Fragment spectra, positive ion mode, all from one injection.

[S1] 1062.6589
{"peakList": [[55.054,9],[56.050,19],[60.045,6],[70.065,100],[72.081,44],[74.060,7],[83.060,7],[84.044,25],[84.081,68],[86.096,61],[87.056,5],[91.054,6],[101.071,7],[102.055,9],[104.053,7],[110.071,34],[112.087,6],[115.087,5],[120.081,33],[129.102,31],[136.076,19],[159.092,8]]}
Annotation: Small ions: 159.092 C10H11N2+, 136.076 C8H10NO+, 129.102 C6H13N2O+, 120.081 C8H10N+, 115.087 C5H11N2O+, 112.087 C5H10N3+, 110.071 C5H8N3+, 102.055 C4H8NO2+, 101.071 C4H9N2O+, 91.054 C7H7+, 87.056 C3H7N2O+, 86.096 C5H12N+, 84.081 C5H10N+, 84.044 C4H6NO+, 83.060 C4H7N2+, 74.060 C3H8NO+, 72.081 C4H10N+, 70.065 C4H8N+, 60.045 C2H6NO+, 56.050 C3H6N+, 55.054 C4H7+. Possible markers: 136.076 (tyrosine immonium), 120.081 (phenylalanine immonium), 110.071 (histidine immonium). tR 307 s.

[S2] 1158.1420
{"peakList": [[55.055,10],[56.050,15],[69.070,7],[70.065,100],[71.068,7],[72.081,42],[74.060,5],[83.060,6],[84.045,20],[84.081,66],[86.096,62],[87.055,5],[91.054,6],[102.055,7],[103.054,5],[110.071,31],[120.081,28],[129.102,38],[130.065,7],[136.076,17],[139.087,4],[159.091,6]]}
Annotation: Small ions: 159.091 C10H11N2+, 136.076 C8H10NO+, 130.065 C9H8N+, 129.102 C6H13N2O+, 120.081 C8H10N+, 110.071 C5H8N3+, 102.055 C4H8NO2+, 91.054 C7H7+, 86.096 C5H12N+, 84.081 C5H10N+, 84.045 C4H6NO+, 83.060 C4H7N2+, 74.060 C3H8NO+, 72.081 C4H10N+, 70.065 C4H8N+, 69.070 C5H9+, 56.050 C3H6N+, 55.055 C4H7+. Possible markers: 136.076 (tyrosine immonium), 120.081 (phenylalanine immonium), 110.071 (histidine immonium). tR 307 s.

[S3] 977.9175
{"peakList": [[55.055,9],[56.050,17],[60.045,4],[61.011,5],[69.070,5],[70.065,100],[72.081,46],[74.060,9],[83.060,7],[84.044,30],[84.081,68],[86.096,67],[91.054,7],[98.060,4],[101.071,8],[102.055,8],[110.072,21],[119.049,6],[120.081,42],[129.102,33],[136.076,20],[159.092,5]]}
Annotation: Small ions: 136.076 C8H10NO+, 129.102 C6H13N2O+, 120.081 C8H10N+, 110.072 C5H8N3+, 102.055 C4H8NO2+, 101.071 C4H9N2O+, 91.054 C7H7+, 86.096 C5H12N+, 84.081 C5H10N+, 84.044 C4H6NO+, 83.060 C4H7N2+, 74.060 C3H8NO+, 72.081 C4H10N+, 70.065 C4H8N+, 69.070 C5H9+, 56.050 C3H6N+, 55.055 C4H7+. Possible markers: 136.076 (tyrosine immonium), 120.081 (phenylalanine immonium), 110.072 (histidine immonium). tR 308 s.

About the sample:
Sample origin: Mus musculus
Mass spectrometer: Q Exactive
Strain: C57BL/6J
Material: feces
Method: Q Exactive
Title: Hyperglycemic Gut Antibiotic Resilience
